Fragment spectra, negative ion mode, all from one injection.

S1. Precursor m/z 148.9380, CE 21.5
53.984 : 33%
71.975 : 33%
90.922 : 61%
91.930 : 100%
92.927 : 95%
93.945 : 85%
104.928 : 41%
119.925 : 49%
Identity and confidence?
Likely inorganic or metal-containing ion. Estimated probability 0.80. The spectrum may be mixed. Retention time: 1483 s.

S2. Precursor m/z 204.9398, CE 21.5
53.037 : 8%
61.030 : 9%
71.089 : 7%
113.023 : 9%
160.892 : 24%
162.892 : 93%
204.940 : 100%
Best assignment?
Likely inorganic or metal-containing ion. Estimated probability 0.80. Retention time: 1483 s.

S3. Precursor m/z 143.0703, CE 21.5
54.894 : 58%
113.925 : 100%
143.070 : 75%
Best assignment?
Likely inorganic or metal-containing ion. This scan alone may not settle the call. Estimated probability 0.78. The spectrum may be mixed. Retention time: 1483 s.

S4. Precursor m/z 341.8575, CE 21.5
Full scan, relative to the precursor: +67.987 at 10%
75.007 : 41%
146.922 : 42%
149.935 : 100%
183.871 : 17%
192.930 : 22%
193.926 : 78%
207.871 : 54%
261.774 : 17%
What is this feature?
Likely inorganic or metal-containing ion. Estimated probability 0.80. Retention time: 1484 s.

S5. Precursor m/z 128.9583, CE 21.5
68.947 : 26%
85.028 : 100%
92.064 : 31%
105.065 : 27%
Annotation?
Likely inorganic or metal-containing ion. This scan alone may not settle the call. Estimated probability 0.78. The spectrum may be mixed. Retention time: 1484 s.

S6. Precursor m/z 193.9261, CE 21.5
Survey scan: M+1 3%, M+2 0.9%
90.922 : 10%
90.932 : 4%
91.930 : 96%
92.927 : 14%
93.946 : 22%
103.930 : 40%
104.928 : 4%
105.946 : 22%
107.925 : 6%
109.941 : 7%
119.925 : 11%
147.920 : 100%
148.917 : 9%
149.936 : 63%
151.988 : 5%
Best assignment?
Likely inorganic or metal-containing ion. Estimated probability 0.80. Retention time: 1484 s.

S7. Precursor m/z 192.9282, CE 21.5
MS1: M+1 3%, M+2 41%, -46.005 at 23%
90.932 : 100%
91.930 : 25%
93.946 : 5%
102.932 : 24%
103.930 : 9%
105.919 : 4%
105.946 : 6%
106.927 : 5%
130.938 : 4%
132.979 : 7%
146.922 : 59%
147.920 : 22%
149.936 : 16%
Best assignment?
Likely inorganic or metal-containing ion. Estimated probability 0.80. Retention time: 1484 s.

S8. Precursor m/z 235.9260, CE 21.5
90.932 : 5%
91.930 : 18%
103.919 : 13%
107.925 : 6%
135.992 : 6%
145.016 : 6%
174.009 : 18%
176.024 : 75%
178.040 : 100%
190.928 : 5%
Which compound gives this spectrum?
Likely inorganic or metal-containing ion. This scan alone may not settle the call. Estimated probability 0.78. The spectrum may be mixed. Retention time: 1484 s.

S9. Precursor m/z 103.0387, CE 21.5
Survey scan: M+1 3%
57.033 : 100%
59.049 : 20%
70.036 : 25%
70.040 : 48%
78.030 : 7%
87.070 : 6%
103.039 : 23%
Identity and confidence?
Precursor loses CO2 to 59.049, CH2O2 to 57.033. Formula: undetermined. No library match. Retention time: 1484 s.

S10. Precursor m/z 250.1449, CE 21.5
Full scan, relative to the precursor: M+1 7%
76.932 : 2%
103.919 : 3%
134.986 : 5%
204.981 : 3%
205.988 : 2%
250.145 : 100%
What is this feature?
Likely inorganic or metal-containing ion. This scan alone may not settle the call. Estimated probability 0.78. Retention time: 1484 s.

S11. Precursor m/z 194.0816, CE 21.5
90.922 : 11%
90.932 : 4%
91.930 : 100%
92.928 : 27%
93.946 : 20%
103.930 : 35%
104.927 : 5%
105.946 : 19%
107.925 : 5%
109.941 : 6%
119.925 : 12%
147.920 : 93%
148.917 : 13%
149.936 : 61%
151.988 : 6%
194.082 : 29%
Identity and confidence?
Likely inorganic or metal-containing ion. Estimated probability 0.80. The spectrum may be mixed. Retention time: 1484 s.

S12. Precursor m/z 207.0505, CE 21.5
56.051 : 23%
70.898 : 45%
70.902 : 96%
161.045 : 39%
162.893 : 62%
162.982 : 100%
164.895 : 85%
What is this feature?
Likely inorganic or metal-containing ion. Estimated probability 0.80. The spectrum may be mixed. Retention time: 1485 s.

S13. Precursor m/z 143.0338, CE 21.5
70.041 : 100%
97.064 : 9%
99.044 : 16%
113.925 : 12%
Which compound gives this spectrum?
Likely inorganic or metal-containing ion. This scan alone may not settle the call. Estimated probability 0.78. The spectrum may be mixed. Retention time: 1485 s.

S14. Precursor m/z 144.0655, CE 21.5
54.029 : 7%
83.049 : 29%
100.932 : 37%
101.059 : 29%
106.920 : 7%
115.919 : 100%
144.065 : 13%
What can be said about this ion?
Likely inorganic or metal-containing ion. Estimated probability 0.80. Retention time: 1485 s.

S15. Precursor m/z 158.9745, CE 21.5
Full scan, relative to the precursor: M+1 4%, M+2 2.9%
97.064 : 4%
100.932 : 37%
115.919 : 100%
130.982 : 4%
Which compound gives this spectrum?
Likely inorganic or metal-containing ion. Estimated probability 0.80. Retention time: 1485 s.

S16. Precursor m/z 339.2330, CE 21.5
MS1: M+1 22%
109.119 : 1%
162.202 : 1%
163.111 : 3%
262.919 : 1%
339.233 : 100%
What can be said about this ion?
Ion formula probably C23H31O2-. Retention time: 1486 s.

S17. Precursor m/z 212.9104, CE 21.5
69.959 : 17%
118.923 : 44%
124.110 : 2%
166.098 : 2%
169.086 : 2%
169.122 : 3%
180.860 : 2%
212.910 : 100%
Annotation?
Likely inorganic or metal-containing ion. Estimated probability 0.80. Retention time: 1486 s.

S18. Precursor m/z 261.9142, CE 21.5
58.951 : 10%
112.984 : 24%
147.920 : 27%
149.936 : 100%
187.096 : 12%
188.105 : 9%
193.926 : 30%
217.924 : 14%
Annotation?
Likely inorganic or metal-containing ion. Estimated probability 0.80. Retention time: 1486 s.

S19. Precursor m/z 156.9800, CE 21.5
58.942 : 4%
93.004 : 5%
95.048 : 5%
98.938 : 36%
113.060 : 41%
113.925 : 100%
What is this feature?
Likely inorganic or metal-containing ion. Estimated probability 0.80. The spectrum may be mixed. Retention time: 1486 s.

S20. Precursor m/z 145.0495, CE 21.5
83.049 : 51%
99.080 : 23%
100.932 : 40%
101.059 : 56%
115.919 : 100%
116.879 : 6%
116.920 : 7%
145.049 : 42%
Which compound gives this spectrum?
Likely inorganic or metal-containing ion. This scan alone may not settle the call. Estimated probability 0.78. The spectrum may be mixed. Retention time: 1487 s.

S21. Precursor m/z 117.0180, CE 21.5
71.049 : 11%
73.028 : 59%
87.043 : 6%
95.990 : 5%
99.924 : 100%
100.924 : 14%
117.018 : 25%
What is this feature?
Likely inorganic or metal-containing ion. Estimated probability 0.80. The spectrum may be mixed. Retention time: 1487 s.

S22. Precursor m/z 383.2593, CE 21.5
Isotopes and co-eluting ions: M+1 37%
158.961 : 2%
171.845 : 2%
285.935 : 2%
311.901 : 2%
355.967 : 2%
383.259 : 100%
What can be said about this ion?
Ion formula probably C25H35O3-. Retention time: 1487 s.

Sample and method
Organism: Solanum lycopersicum
Acquired on: Thermo Q Exactive Plus Orbitrap
Sample metadata: method: C30 reversed phase, negative mode; strain: Moneymaker; extract: isopropanol/chloroform/methanol lipid extraction; material: roots; treatment: hypoxia (48 h waterlogging); chromatography: Reversed phase; Thermo Accucore C30 (150 x 2.1mm,2.6um)
Title: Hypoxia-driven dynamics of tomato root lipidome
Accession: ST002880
